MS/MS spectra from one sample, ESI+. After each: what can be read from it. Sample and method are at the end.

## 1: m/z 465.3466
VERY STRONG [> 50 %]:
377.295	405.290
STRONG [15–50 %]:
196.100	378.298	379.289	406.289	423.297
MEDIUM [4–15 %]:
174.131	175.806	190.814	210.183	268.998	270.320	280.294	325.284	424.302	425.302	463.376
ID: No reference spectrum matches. No confident formula. Mass differences fit C3H6 to 423.297. Retention 9.7 min.

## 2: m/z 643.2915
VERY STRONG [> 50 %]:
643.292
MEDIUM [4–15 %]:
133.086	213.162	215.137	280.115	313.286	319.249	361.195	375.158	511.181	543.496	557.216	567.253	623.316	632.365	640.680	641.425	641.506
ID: Composition C33H50NaO7P2+; not identified further. Another ion of the same compound would help confirm this. Retention 9.7 min.

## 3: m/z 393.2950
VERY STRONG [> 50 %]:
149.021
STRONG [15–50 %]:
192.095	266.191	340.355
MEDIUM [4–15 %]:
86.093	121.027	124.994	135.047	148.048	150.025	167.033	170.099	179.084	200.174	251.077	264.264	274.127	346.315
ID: Best ion formula, uncertain: C22H42NaO4+. A better scan would help confirm this. Retention 9.8 min.

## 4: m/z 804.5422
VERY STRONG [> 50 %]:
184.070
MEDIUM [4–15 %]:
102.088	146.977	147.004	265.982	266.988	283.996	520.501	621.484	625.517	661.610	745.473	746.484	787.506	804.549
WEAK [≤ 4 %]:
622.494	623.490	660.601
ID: Best ion formula, uncertain: C42H79NO11P+. Retention 9.8 min.

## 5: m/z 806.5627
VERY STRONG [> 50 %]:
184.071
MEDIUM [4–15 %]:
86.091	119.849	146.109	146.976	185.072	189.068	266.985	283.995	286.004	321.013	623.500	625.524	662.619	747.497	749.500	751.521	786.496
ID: Best ion formula, uncertain: C46H81NO8P+. Retention 10.1 min.

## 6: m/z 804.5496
VERY STRONG [> 50 %]:
184.071
STRONG [15–50 %]:
146.978	621.486	745.479 [C43H70O8P+]	804.558 [precursor]
MEDIUM [4–15 %]:
124.994	283.995 [C10H7NO7P+]	415.219	453.398	502.504	622.481	623.506 [C41H67O4+]	624.492	747.493 [C43H72O8P+]	749.502	801.591	802.542	802.599
ID: A weak lead: PC 38:6;O, C46H80NO9P, [M+H-H2O]+. A better scan would help confirm this. Retention 10.3 min.

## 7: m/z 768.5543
VERY STRONG [> 50 %]:
184.071
STRONG [15–50 %]:
146.981	625.516	627.534 [C41H71O4+]	766.537	768.547 [precursor]
MEDIUM [4–15 %]:
111.075	164.006	185.134	206.055	325.302	457.225	603.517	626.520 [C37H73NO4P+]	629.549 [C41H73O4+]	707.489	709.518 [C41H74O7P+]	710.510 [C40H73NO7P+]
ID: Best ion formula, uncertain: C43H79NO8P+. Class: Glycerophospholipids. Retention 10.3 min.

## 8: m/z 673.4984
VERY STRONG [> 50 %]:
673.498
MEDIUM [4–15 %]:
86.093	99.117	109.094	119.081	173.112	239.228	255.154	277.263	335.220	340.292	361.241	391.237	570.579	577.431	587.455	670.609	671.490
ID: Best ion formula, uncertain: C39H70NaO7+. Another ion of the same compound would help confirm this. Retention 10.5 min.

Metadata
Species named by the depositors: Homo sapiens
Acquired on: maXis
Preparation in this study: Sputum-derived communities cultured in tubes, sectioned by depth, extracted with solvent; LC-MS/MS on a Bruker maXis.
Run details: material: sputum culture section
Dataset: 3D WinCF Tubes
MassIVE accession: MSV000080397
